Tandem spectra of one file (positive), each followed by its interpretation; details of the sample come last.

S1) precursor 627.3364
70.0651;100 "C4H8N+", 71.0684;2, 105.0697;2, 116.0704;4, 120.0805;2
144.1017;2, 146.0597;2, 264.1225;4, 411.1903;87 "C23H27N2O5+", 412.1937;11
ID: Ion formula probably C31H48N4NaO8+. This ion alone may not settle the call. (p = 0.52). Eluted at 5.3 min.

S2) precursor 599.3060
70.0651;100 "C4H8N+", 71.0682;2, 105.0699;2, 116.0704;4 "C5H10NO2+", 120.0803;3
144.1013;3, 264.1230;4, 338.0579;3, 411.1903;76 "C23H27N2O5+", 412.1936;12
ID: Ion formula probably C31H43N4O8+. This ion alone may not settle the call. (p = 0.71). Eluted at 5.4 min.

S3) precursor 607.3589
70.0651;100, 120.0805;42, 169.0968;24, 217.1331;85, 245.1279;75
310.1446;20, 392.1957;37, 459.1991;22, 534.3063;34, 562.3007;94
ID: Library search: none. Formula: undetermined. Precursor loses C2H7N to 562.3007. By mass alone: 169.0968 C8H13N2O2+, 120.0805 C8H10N+, 70.0651 C4H8N+. Eluted at 5.4 min.

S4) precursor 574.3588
70.0651;85 "C4H8N+", 183.1489;56 "C10H19N2O+", 211.1438;27 "C11H19N2O2+", 269.1491;45 "C13H21N2O4+", 309.1414;26
382.2327;40 "C19H32N3O5+", 387.2271;26 "C22H31N2O4+", 501.3064;53 "C27H41N4O5+ (loss of C3H7NO)", 529.3010;80 "C28H41N4O6+ (loss of C2H7N)", 557.1063;100
ID: Ion formula probably C30H48N5O6+. (p = 0.63). Eluted at 5.6 min.

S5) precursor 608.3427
70.0651;100 "C4H8N+", 120.0806;29 "C8H10N+", 194.1172;31 "C11H16NO2+", 217.1331;69 "C13H17N2O+", 245.1280;26 "C14H17N2O2+"
269.1491;33 "C13H21N2O4+", 416.2169;37 "C22H30N3O5+", 453.3062;21 "C23H41N4O5+", 535.2906;40 "C30H39N4O5+ (loss of C3H7NO)", 563.2850;57 "C31H39N4O6+ (loss of C2H7N)"
ID: C33H46N5O6+; most likely C33H45N5O6 as [M+H]+. No structure assigned. This scan alone may not settle the call. (p = 0.77). Eluted at 5.7 min.

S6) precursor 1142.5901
120.0804;13 "C8H10N+", 217.1330;43 "C13H17N2O+", 245.1277;16 "C14H17N2O2+", 269.1488;24 "C13H21N2O4+", 416.2166;25 "C22H30N3O5+"
421.2108;14 "C25H29N2O4+", 438.2372;11 "C25H32N3O4+", 535.2901;37, 563.2844;100, 564.2875;15
ID: C62H80N9O12+; most likely C31H38N4O6 as [2M+NH4]+. No structure assigned. This ion alone may not settle the call. (p = 0.93). Eluted at 5.7 min.

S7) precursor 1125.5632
120.0804;35 "C8H10N+", 217.1329;90 "C13H17N2O+", 245.1277;33 "C14H17N2O2+", 251.1383;20 "C13H19N2O3+", 269.1488;47 "C13H21N2O4+"
416.2165;51 "C22H30N3O5+", 421.2108;26 "C25H29N2O4+", 438.2372;22 "C25H32N3O4+", 535.2900;68, 563.2842;100
ID: C62H77N8O12+; most likely C31H38N4O6 as [2M+H]+. No structure assigned. This ion alone may not settle the call. (p = 0.90). Eluted at 5.7 min.

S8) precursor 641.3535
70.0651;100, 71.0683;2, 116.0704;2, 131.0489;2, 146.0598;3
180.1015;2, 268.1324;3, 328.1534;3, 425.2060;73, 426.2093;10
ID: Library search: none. Tentative formulas, best first: C34H49N4O8+ (score 0.17, explains 92%). By mass alone: 70.0651 C4H8N+. Eluted at 5.8 min.

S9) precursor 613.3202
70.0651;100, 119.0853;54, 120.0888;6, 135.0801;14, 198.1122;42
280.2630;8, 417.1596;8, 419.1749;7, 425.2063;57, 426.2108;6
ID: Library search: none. Formula: undetermined. By mass alone: 135.0801 C9H11O+, 119.0853 C9H11+, 70.0651 C4H8N+. Eluted at 5.8 min.

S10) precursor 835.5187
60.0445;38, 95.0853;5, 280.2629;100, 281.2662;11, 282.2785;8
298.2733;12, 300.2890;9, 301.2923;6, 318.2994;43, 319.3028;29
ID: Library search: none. Formula: undetermined. By mass alone: 95.0853 C7H11+, 60.0445 C2H6NO+. Eluted at 5.9 min.

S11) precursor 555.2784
70.0651;50 "C4H8N+", 120.0806;50 "C8H10N+", 170.1535;45 "C10H20NO+", 268.1331;100 "C17H18NO2+", 296.1273;47 "C18H18NO3+"
339.1698;33 "C20H23N2O3+", 396.1793;57 "C23H26NO5+", 467.2167;59 "C26H31N2O6+ (loss of C3H8N2O)", 510.2598;50 "C28H36N3O6+ (loss of CH3NO)", 536.4767;27
ID: Ion formula probably C29H39N4O7+. This ion alone may not settle the call. (p = 0.58). Eluted at 5.9 min.

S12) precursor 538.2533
70.0651;39 "C4H8N+", 84.0807;33 "C5H10N+", 120.0806;47 "C8H10N+", 268.1328;68 "C17H18NO2+", 296.1276;29 "C18H18NO3+"
339.1698;19 "C20H23N2O3+", 396.1798;37 "C23H26NO5+", 467.2168;24 "C26H31N2O6+ (loss of C3H5NO)", 510.2588;27 "C28H36N3O6+ (loss of CO)", 538.2515;100 "precursor"
ID: C29H36N3O7+; most likely C29H35N3O7 as [M+H]+. No structure assigned. Class: Peptidomimetics. (p = 0.89). Eluted at 6.0 min.
Chance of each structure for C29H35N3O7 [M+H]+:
CC1NC(=O)C(C(C)C)OC(=O)C(Cc2ccccc2)NC(=O)C(Cc2ccccc2)OC(=O)C(C)NC1=O (in silico), p=0.18
other, p=0.82

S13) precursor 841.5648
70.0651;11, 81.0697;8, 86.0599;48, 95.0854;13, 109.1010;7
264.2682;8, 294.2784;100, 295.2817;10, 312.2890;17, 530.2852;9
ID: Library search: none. Formula: undetermined. By mass alone: 109.1010 C8H13+, 95.0854 C7H11+, 86.0599 C4H8NO+, 81.0697 C6H9+, 70.0651 C4H8N+. Eluted at 6.1 min.

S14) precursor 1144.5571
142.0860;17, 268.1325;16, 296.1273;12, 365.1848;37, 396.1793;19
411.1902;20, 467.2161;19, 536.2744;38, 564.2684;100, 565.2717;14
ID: Composition C62H78N7O14+; not identified further. This ion alone may not settle the call. Some main peaks are unassigned, so the spectrum may be mixed. Eluted at 6.2 min.

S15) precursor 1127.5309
142.0860;33 "C7H12NO2+", 268.1324;30 "C17H18NO2+", 296.1272;20 "C18H18NO3+", 365.1848;61 "C22H25N2O3+", 396.1793;31 "C23H26NO5+"
411.1901;33 "C23H27N2O5+", 467.2161;31 "C26H31N2O6+", 536.2743;60, 564.2683;100, 565.2715;14
ID: C62H75N6O14+; most likely C31H37N3O7 as [2M+H]+. No structure assigned. Class: Peptidomimetics. This ion alone may not settle the call. (p = 0.89). Eluted at 6.2 min.

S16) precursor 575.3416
70.0651;100 "C4H8N+", 142.0861;28 "C7H12NO2+", 234.1484;21 "C14H20NO2+", 262.1433;19 "C15H20NO3+", 331.2009;57 "C19H27N2O3+"
362.1953;25 "C20H28NO5+", 377.2062;21 "C20H29N2O5+", 433.2323;22 "C23H33N2O6+", 502.2902;39 "C27H40N3O6+ (loss of C3H7NO)", 530.2852;60 "C28H40N3O7+ (loss of C2H7N)"
ID: C30H47N4O7+; most likely C30H46N4O7 as [M+H]+. No structure assigned. This scan alone may not settle the call. (p = 0.80). Eluted at 6.3 min.

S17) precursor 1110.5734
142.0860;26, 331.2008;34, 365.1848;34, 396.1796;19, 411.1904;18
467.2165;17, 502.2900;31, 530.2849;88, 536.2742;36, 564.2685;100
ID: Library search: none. Formula: undetermined. By mass alone: 142.0860 C7H12NO2+. Eluted at 6.3 min.

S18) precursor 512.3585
112.0390;4, 137.0595;8 "C8H9O2+", 140.0339;4, 150.0910;4 "C9H12NO+", 154.0496;5 "C7H8NO3+"
178.0860;11 "C10H12NO2+", 196.0964;14 "C10H14NO3+", 214.1070;100 "C10H16NO4+", 215.1102;5, 494.3469;8 "C28H48NO6+ (loss of H2O)"
ID: C28H50NO7+; most likely C28H49NO7 as [M+H]+. No structure assigned. (p = 0.74). Eluted at 6.3 min.

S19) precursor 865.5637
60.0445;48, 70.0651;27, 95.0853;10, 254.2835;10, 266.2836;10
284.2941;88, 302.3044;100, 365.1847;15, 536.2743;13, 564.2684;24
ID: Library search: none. Formula: undetermined. By mass alone: 95.0853 C7H11+, 70.0651 C4H8N+, 60.0445 C2H6NO+. Eluted at 6.3 min.

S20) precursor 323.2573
62.0602;90, 67.0542;53 "C5H7+", 81.0697;100 "C6H9+", 93.0697;70 "C7H9+", 95.0854;65 "C7H11+"
107.0853;48 "C8H11+", 121.1009;51 "C9H13+", 133.1009;51 "C10H13+", 217.1947;76 "C16H25+", 291.1950;52
ID: C20H35O3+; most likely C20H34O3 as [M+H]+. No structure assigned. (p = 0.72). Eluted at 6.4 min.

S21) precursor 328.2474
67.0542;52 "C5H7+", 72.0807;65, 81.0697;82 "C6H9+", 83.0854;36 "C6H11+", 95.0854;82 "C7H11+"
109.1010;53 "C8H13+", 113.0958;41 "C7H13O+", 125.0959;34 "C8H13O+", 279.2312;100, 310.3096;91
ID: Composition C18H34NO4+; not identified further. (p = 0.97). Eluted at 6.4 min.

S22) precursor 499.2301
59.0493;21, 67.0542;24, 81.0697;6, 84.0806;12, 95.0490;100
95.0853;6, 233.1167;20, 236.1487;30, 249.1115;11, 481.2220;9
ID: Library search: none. Formula: undetermined. By mass alone: 95.0853 C7H11+, 95.0490 C6H7O+, 84.0806 C5H10N+, 81.0697 C6H9+, 67.0542 C5H7+, 59.0493 C3H7O+. Eluted at 6.6 min.

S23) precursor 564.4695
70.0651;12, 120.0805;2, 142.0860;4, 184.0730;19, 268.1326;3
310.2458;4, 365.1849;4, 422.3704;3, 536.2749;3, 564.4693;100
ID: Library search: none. Formula: undetermined. By mass alone: 142.0860 C7H12NO2+, 120.0805 C8H10N+, 70.0651 C4H8N+. Eluted at 7.0 min.

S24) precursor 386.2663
60.0446;6 "C2H6NO+", 95.0853;4 "C7H11+", 170.1172;8 "C9H16NO2+", 173.1321;6 "C13H17+", 187.1478;7 "C14H19+"
196.0965;4 "C10H14NO3+", 196.1330;4 "C11H18NO2+", 214.1070;16, 368.2584;8, 386.2660;100 "precursor"
ID: Composition C22H37NNaO3+; not identified further. This ion alone may not settle the call. (p = 0.97). Eluted at 7.4 min.

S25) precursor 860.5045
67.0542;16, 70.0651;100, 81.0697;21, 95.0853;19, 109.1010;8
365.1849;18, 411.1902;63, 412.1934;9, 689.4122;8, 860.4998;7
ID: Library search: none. Formula: undetermined. By mass alone: 109.1010 C8H13+, 95.0853 C7H11+, 81.0697 C6H9+, 70.0651 C4H8N+, 67.0542 C5H7+. Eluted at 7.4 min.

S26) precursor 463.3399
161.1321;21 "C12H17+", 171.1374;7 "C10H19O2+", 253.1946;26 "C19H25+", 271.2050;24 "C19H27O+", 285.2206;28 "C20H29O+"
303.2311;57 "C20H31O2+", 355.2233;100, 356.2264;14, 445.3297;23 "C28H45O4+ (loss of H2O)", 463.3374;21 "precursor"
ID: C28H47O5+; most likely C28H46O5 as [M+H]+. No structure assigned. (p = 0.96). Eluted at 8.2 min.

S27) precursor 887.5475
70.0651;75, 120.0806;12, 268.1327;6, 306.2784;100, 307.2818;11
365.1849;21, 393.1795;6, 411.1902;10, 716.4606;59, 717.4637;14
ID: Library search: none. Formula: undetermined. By mass alone: 120.0806 C8H10N+, 70.0651 C4H8N+. Eluted at 8.7 min.

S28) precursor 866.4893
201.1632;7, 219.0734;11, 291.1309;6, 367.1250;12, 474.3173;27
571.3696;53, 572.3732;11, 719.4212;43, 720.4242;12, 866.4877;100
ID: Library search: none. Formula: undetermined. Eluted at 9.2 min.

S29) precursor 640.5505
81.0697;24 "C6H9+", 95.0853;22 "C7H11+", 216.1379;19 "C14H18NO+", 234.1482;26 "C14H20NO2+", 262.1431;19 "C15H20NO3+"
279.2314;26 "C18H31O2+", 280.1537;100 "C15H22NO4+", 298.1641;63 "C15H24NO5+", 299.2572;19 "C18H35O3+", 335.2186;32
ID: Ion formula probably C38H74NO6+. (p = 0.63). Eluted at 9.2 min.

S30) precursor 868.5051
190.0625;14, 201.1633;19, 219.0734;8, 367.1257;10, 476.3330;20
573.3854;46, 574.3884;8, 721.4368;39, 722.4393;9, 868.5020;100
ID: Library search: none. Formula: undetermined. Eluted at 9.5 min.

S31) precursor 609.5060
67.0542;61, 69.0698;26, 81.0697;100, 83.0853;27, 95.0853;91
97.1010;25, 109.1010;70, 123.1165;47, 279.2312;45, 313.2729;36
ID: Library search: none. Tentative formulas, best first: C37H69O6+ (score 0.49, explains 100%). By mass alone: 123.1165 C9H15+, 109.1010 C8H13+, 97.1010 C7H13+, 95.0853 C7H11+, 83.0853 C6H11+, 81.0697 C6H9+, 69.0698 C5H9+, 67.0542 C5H7+. Eluted at 9.7 min.

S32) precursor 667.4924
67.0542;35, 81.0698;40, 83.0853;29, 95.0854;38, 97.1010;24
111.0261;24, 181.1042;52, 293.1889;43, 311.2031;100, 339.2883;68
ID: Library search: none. Formula: undetermined. By mass alone: 97.1010 C7H13+, 95.0854 C7H11+, 83.0853 C6H11+, 81.0698 C6H9+, 67.0542 C5H7+. Eluted at 10.0 min.

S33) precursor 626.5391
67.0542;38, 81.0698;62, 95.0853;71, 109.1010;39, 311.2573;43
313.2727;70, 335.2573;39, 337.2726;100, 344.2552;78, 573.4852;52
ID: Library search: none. Formula: undetermined. By mass alone: 109.1010 C8H13+, 95.0853 C7H11+, 81.0698 C6H9+, 67.0542 C5H7+. Eluted at 10.1 min.

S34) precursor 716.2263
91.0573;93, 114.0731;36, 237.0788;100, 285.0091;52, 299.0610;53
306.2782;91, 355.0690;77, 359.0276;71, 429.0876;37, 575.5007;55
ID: Reads as siloxane background ion. (p = 0.95). Eluted at 10.3 min.

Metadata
Source: Alternaria
Instrument: Q Exactive
Study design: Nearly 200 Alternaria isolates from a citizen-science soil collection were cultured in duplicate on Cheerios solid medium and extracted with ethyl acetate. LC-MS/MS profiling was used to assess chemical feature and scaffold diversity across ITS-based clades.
Sample metadata: method: C18 reverse phase, positive ESI, Q Exactive; material: fungal culture extract; time: 3 weeks; extract: ethyl acetate
Project: Chemical and Genetic Fungal Diversity
Tags: LCMS, ALTERNARIA
